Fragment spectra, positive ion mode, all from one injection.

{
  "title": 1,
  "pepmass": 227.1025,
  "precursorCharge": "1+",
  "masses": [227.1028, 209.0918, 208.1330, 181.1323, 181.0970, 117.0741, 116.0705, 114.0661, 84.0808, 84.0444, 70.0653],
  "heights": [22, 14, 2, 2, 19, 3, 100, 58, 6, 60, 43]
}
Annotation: [M+H]+ of C10H14N2O4; a weak lead is PyroGlu-Pro, O=C1CCC(C(=O)N2CCCC2C(=O)O)N1 or something close to it. Observed at 31 s.
Fragment ions: 227.1028 C10H15N2O4+ precursor; 209.0918 C10H13N2O3+ (H2O lost); 181.0970 C9H13N2O2+ (CH2O2 lost); 116.0705 C5H10NO2+; 84.0808 C5H10N+; 84.0444 C4H6NO+; 70.0653 C4H8N+
Chance of each structure: PyroGlu-Pro, O=C1CCC(C(=O)N2CCCC2C(=O)O)N1 as [M+H]+ 0.56; Glu-Pro, NC(CCC(=O)O)C(=O)N1CCCC1C(=O)O as [M+H-H2O]+ 0.06; none of these 0.38

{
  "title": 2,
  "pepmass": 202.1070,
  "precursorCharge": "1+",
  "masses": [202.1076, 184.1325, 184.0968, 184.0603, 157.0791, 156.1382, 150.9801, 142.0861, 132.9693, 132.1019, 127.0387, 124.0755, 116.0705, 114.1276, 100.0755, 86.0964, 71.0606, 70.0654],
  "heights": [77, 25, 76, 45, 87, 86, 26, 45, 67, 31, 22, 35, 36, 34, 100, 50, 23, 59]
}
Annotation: Likely formula C9H15NO4 ([M+H]+, ion C9H16NO4+). Observed at 32 s.
Fragment ions: 202.1076 C9H16NO4+ precursor; 184.0968 C9H14NO3+ (H2O lost); 142.0861 C7H12NO2+ (C2H4O2 lost); 132.1019 C6H14NO2+ (C3H2O2 lost); 127.0387 C6H7O3+ (C3H9NO lost); 124.0755 C7H10NO+ (C2H6O3 lost); 116.0705 C5H10NO2+ (C4H6O2 lost); 114.1276 C7H16N+ (C2O4 lost); 100.0755 C5H10NO+; 86.0964 C5H12N+; 70.0654 C4H8N+

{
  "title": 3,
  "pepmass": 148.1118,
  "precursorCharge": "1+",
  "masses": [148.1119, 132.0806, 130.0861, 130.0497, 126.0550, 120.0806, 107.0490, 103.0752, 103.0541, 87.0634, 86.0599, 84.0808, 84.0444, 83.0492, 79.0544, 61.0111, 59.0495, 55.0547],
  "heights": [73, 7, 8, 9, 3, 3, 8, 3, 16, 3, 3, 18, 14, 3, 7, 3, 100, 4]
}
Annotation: The ion is C10H14N+. A better scan would help confirm this. Observed at 33 s.

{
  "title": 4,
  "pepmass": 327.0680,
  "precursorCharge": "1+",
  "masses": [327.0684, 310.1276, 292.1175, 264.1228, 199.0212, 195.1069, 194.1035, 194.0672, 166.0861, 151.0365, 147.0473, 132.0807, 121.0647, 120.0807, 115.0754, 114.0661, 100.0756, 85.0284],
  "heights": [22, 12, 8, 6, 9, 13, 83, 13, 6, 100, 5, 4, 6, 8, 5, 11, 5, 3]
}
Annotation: Likely formula C12H16O9 ([M+Na]+, ion C12H16NaO9+). Observed at 33 s.

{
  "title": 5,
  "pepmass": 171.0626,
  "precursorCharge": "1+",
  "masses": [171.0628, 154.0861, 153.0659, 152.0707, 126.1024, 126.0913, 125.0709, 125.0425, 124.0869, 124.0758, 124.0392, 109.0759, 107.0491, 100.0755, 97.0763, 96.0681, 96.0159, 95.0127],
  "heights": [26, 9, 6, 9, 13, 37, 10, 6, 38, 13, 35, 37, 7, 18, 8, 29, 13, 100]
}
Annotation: Ion formula probably C6H12NaO4+. A better scan would help confirm this. Much of the strong signal is not assigned to this ion. Observed at 33 s.

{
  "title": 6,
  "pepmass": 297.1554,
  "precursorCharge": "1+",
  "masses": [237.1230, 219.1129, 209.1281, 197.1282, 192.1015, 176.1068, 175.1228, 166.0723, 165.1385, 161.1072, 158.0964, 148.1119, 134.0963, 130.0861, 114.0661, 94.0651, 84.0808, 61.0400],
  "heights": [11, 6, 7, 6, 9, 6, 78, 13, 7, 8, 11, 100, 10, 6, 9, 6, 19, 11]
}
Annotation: Low-mass fragments fit 165.1385 C10H17N2+, 161.1072 C10H13N2+, 158.0964 C11H12N+, 148.1119 C10H14N+, 134.0963 C9H12N+, 130.0861 C6H12NO2+, 114.0661 C4H8N3O+, 94.0651 C6H8N+, 84.0808 C5H10N+. Tentative formulas, best first: C13H21N4O4+ (95% of fragment height). Observed at 33 s.

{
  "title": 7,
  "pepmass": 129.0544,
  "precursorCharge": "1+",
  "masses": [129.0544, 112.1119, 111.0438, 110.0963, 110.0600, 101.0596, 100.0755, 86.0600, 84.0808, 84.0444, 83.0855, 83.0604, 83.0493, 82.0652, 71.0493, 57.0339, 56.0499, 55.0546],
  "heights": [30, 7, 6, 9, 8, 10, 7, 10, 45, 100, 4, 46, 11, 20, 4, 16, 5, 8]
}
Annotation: Mass differences fit CH2O2 to 83.0493. Low-mass fragments fit 111.0438 C6H7O2+, 101.0596 C5H9O2+, 84.0444 C4H6NO+, 83.0604 C4H7N2+, 83.0493 C5H7O+, 57.0339 C3H5O+, 55.0546 C4H7+. Observed at 34 s.

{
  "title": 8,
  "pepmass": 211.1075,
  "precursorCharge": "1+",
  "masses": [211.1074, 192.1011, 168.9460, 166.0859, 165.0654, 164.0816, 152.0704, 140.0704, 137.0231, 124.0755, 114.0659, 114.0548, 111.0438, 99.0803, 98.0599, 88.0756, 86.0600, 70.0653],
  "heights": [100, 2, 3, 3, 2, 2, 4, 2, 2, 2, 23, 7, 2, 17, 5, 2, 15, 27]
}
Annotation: Likely formula C10H14N2O3 ([M+H]+, ion C10H15N2O3+). Observed at 34 s.
Fragment ions: 211.1074 C10H15N2O3+ precursor; 166.0859 C9H12NO2+ (CH3NO lost); 165.0654 C8H9N2O2+ (C2H6O lost); 152.0704 C8H10NO2+ (C2H5NO lost); 140.0704 C7H10NO2+ (C3H5NO lost); 137.0231 C7H5O3+ (C3H10N2 lost); 124.0755 C7H10NO+ (C3H5NO2 lost); 114.0548 C5H8NO2+ (C5H7NO lost); 111.0438 C6H7O2+; 99.0803 C6H11O+; 98.0599 C5H8NO+; 88.0756 C4H10NO+; 86.0600 C4H8NO+; 70.0653 C4H8N+
Chance of each structure for C10H14N2O3 [M+H]+: Cyclic-Pro-hyp, O=C1C2CC(O)CN2C(=O)C2CCCN12 0.30; C=CCC1C(=O)N2CCCC2C(=O)N1O 0.03; none of these 0.67

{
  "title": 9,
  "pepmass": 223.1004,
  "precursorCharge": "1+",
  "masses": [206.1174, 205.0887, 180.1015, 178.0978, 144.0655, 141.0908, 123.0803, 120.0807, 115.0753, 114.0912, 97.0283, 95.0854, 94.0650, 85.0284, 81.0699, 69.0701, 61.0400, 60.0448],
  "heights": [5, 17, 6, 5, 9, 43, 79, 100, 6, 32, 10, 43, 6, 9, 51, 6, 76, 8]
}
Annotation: Low-mass fragments fit 120.0807 C8H10N+, 115.0753 C6H11O2+, 95.0854 C7H11+, 94.0650 C6H8N+, 81.0699 C6H9+, 69.0701 C5H9+. Observed at 34 s.

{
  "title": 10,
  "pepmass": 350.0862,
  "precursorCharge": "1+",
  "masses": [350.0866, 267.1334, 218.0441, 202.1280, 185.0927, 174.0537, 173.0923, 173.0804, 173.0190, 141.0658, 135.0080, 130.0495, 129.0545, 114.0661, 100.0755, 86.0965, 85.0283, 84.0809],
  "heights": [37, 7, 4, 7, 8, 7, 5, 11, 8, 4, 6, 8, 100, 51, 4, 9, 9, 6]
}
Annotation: Ion formula probably C16H16NO8+. This ion alone may not settle the call. Observed at 35 s.
Fragment ions: 350.0866 C16H16NO8+ precursor; 130.0495 C5H8NO3+; 129.0545 C6H9O3+; 85.0283 C4H5O2+; 84.0809 C5H10N+

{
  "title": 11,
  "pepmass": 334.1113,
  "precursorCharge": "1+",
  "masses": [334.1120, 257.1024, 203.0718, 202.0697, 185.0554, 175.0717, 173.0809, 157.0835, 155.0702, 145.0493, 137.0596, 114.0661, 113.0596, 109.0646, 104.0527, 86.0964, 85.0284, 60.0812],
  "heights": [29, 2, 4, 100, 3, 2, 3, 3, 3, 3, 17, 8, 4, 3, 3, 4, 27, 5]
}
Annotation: Likely formula C12H17N5O5 ([M+Na]+, ion C12H17N5NaO5+). Observed at 35 s.
Fragment ions: 334.1120 C12H17N5NaO5+ precursor; 202.0697 C7H9N5NaO+; 137.0596 C8H9O2+; 114.0661 C4H8N3O+; 85.0284 C4H5O2+; 60.0812 C3H10N+
Chance of each structure for C12H17N5O5 [M+Na]+: N2,N2-Dimethylguanosine, CN(C)c1nc2c(ncn2C2OC(CO)C(O)C2O)c(=O)[nH]1 0.23; none of these 0.77

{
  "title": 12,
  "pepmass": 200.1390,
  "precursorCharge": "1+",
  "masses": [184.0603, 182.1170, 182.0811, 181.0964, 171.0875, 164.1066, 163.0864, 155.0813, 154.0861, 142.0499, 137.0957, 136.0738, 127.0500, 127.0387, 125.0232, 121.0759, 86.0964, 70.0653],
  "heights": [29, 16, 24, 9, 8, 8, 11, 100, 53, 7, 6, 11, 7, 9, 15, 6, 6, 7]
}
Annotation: Ion formula probably C9H18N3O2+. Observed at 36 s.
Fragment ions: 155.0813 C7H11N2O2+ (C2H7N lost); 154.0861 C8H12NO2+ (CH6N2 lost); 127.0500 C5H7N2O2+ (C4H11N lost); 121.0759 C7H9N2+ (C2H9NO2 lost); 86.0964 C5H12N+; 70.0653 C4H8N+

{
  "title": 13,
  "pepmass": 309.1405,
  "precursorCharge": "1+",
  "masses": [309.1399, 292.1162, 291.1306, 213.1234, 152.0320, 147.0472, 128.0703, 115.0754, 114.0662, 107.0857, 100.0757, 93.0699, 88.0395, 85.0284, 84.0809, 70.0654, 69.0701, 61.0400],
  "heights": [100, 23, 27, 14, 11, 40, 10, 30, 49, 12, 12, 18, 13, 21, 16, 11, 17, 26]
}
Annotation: Mass differences fit H2O to 291.1306. Low-mass fragments fit 128.0703 C6H10NO2+, 115.0754 C6H11O2+, 114.0662 C4H8N3O+, 107.0857 C8H11+, 100.0757 C5H10NO+, 93.0699 C7H9+, 88.0395 C3H6NO2+, 85.0284 C4H5O2+, 84.0809 C5H10N+, 70.0654 C4H8N+, 69.0701 C5H9+. Observed at 36 s.

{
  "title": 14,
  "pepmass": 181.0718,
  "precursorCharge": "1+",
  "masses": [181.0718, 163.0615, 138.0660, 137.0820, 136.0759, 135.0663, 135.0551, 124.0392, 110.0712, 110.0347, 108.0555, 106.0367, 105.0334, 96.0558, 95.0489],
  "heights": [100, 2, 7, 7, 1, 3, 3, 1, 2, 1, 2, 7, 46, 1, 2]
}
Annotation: The ion is C7H9N4O2+. Observed at 36 s.

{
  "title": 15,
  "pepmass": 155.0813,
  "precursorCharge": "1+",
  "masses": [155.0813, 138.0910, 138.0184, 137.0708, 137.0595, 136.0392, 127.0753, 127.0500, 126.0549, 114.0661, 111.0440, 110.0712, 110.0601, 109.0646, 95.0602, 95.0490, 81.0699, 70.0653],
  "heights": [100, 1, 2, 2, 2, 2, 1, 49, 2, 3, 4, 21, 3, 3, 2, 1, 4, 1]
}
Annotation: Likely formula C7H10N2O2 ([M+H]+, ion C7H11N2O2+). Observed at 36 s.
Fragment ions: 155.0813 C7H11N2O2+ precursor; 127.0500 C5H7N2O2+ (C2H4 lost); 111.0440 C6H7O2+ (CH4N2 lost); 110.0601 C6H8NO+ (CH3NO lost); 95.0602 C5H7N2+ (C2H4O2 lost); 81.0699 C6H9+ (CH2N2O2 lost)

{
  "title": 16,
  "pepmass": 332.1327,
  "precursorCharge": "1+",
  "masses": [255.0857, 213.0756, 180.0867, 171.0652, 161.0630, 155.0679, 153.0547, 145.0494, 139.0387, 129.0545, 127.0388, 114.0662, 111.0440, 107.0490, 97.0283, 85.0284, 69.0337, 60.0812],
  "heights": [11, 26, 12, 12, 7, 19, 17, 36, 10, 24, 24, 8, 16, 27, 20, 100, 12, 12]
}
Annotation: [M+NH4]+ of C14H18O8; a weak lead is O=C(O)Cc1ccc(OC2OC(CO)C(O)C(O)C2O)cc1 or something close to it. Observed at 37 s.
Fragment ions: 255.0857 C12H15O6+ (C2H7NO2 lost); 213.0756 C10H13O5+; 180.0867 C6H14NO5+; 171.0652 C8H11O4+; 153.0547 C8H9O3+; 145.0494 C6H9O4+; 139.0387 C7H7O3+; 129.0545 C6H9O3+; 127.0388 C6H7O3+; 111.0440 C6H7O2+; 107.0490 C7H7O+; 97.0283 C5H5O2+; 85.0284 C4H5O2+; 69.0337 C4H5O+
Chance of each structure for C14H18O8 [M+NH4]+: O=C(O)Cc1ccc(OC2OC(CO)C(O)C(O)C2O)cc1 0.10; none of these 0.90

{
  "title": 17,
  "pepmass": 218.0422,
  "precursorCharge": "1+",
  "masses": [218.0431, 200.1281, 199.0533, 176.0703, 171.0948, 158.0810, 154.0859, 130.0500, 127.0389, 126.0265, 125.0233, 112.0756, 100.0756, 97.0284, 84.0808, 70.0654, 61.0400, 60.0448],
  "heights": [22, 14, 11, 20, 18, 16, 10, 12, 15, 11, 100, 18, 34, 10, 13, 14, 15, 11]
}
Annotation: Ion formula probably C9H9NNaO4+. This ion alone may not settle the call. Observed at 37 s.

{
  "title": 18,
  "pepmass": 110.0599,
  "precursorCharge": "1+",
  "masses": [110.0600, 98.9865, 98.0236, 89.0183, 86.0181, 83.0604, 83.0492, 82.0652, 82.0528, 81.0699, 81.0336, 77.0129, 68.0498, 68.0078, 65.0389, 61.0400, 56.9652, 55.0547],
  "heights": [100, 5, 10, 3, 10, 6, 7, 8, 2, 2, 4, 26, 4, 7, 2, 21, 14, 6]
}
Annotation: Ion formula probably C6H8NO+. Observed at 37 s.

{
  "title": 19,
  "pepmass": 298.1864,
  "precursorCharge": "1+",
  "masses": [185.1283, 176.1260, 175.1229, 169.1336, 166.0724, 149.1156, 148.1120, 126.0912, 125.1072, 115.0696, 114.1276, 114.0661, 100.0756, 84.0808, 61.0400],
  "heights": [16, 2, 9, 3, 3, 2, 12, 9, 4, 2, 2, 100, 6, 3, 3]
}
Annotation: Low-mass fragments fit 114.0661 C4H8N3O+. Tentative formulas, best first: C13H24N5O3+ (97% of fragment height). Observed at 38 s.

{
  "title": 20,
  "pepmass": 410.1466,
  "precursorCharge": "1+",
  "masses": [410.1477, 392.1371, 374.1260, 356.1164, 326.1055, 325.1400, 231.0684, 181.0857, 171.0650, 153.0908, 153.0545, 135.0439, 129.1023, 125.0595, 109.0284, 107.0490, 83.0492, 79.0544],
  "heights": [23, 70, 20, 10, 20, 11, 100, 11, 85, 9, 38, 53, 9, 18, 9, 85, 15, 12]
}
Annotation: Mass differences fit H2O to 392.1371, 2 H2O to 374.1260, 3 H2O to 356.1164. Low-mass fragments fit 153.0545 C8H9O3+, 129.1023 C6H13N2O+, 125.0595 C7H9O2+, 109.0284 C6H5O2+, 107.0490 C7H7O+, 83.0492 C5H7O+, 79.0544 C6H7+. Tentative formulas, best first: C16H28NO9S+ (93% of fragment height); C18H25N3O6P+ (97% of fragment height); C19H25ClN3O5+ (94% of fragment height). Observed at 39 s.

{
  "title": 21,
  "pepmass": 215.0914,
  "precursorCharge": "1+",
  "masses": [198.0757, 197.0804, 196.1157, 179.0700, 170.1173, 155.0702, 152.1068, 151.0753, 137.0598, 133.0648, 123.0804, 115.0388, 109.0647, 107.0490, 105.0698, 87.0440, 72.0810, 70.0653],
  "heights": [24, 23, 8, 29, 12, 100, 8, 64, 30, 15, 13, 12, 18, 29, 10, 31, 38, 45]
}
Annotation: Mass differences fit H2O to 197.0804, 2 H2O to 179.0700, C2H4O2 to 155.0702, CH2O2 + H2O to 151.0753. Low-mass fragments fit 155.0702 C8H11O3+, 152.1068 C9H14NO+, 123.0804 C8H11O+, 115.0388 C5H7O3+, 109.0647 C7H9O+, 107.0490 C7H7O+, 105.0698 C8H9+, 87.0440 C4H7O2+, 72.0810 C4H10N+, 70.0653 C4H8N+. Observed at 39 s.

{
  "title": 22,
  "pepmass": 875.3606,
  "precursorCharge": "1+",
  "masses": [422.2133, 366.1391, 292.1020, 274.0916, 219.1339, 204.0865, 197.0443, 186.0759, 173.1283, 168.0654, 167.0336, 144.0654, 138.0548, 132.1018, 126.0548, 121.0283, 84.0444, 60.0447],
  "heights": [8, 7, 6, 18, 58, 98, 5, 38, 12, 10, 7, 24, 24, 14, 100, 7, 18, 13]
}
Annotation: Ion formula probably C34H59N4O22+. Observed at 40 s.
Fragment ions: 422.2133 C17H32N3O9+; 366.1391 C14H24NO10+; 292.1020 C11H18NO8+; 274.0916 C11H16NO7+; 219.1339 C9H19N2O4+; 204.0865 C8H14NO5+; 197.0443 C9H9O5+; 186.0759 C8H12NO4+; 173.1283 C8H17N2O2+; 168.0654 C8H10NO3+; 167.0336 C8H7O4+; 144.0654 C6H10NO3+; 138.0548 C7H8NO2+; 132.1018 C6H14NO2+; 126.0548 C6H8NO2+; 121.0283 C7H5O2+; 84.0444 C4H6NO+; 60.0447 C2H6NO+

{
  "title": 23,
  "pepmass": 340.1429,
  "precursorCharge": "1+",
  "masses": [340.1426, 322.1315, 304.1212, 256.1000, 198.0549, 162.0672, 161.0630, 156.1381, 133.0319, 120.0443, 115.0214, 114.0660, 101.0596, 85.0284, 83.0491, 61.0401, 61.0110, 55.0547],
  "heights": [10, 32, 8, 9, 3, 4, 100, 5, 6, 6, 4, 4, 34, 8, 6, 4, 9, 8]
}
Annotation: Mass differences fit H2O to 322.1315. Low-mass fragments fit 156.1381 C9H18NO+, 101.0596 C5H9O2+, 85.0284 C4H5O2+, 83.0491 C5H7O+, 55.0547 C4H7+. Observed at 40 s.

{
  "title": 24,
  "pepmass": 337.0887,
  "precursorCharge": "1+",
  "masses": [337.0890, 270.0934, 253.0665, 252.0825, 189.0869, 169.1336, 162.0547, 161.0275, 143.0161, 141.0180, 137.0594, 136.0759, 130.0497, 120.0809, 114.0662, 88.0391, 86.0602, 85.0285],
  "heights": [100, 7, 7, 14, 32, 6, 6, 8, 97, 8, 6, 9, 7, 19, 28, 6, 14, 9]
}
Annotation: Low-mass fragments fit 136.0759 C8H10NO+, 130.0497 C5H8NO3+, 120.0809 C8H10N+, 114.0662 C4H8N3O+, 88.0391 C3H6NO2+, 86.0602 C4H8NO+, 85.0285 C4H5O2+. Observed at 40 s.

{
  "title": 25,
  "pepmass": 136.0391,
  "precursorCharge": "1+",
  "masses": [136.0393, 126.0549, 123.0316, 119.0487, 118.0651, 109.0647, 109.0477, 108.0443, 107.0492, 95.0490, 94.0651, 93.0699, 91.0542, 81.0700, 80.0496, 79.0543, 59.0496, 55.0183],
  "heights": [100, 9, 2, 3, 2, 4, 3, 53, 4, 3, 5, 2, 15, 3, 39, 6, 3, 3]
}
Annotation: Tentatively 5-Aminosalicylic acid, Nc1ccc(O)c(C(=O)O)c1 (C7H7NO3, [M+H-H2O]+). Likely class: Benzene and substituted derivatives. Observed at 42 s.
Fragment ions: 136.0393 C7H6NO2+ precursor; 108.0443 C6H6NO+ (CO lost); 80.0496 C5H6N+ (C2O2 lost); 55.0183 C3H3O+ (C4H3NO lost)
Chance of each structure for C7H7NO3 [M+H-H2O]+: 5-Aminosalicylic acid, Nc1ccc(O)c(C(=O)O)c1 0.64; 3-Hydroxyanthranilic acid, Nc1c(O)cccc1C(=O)O 0.06; 3-aminosalicylic acid, Nc1cccc(C(=O)O)c1O 0.04; none of these 0.26

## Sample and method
Organism or sample type: Homo sapiens
Mass spectrometer: Q Exactive
Material: urine
Method: C18 RP-UHPLC, positive mode, Q Exactive
Clinical group: type 1 diabetes, overweight
Study: IIN - Seed Urine Data
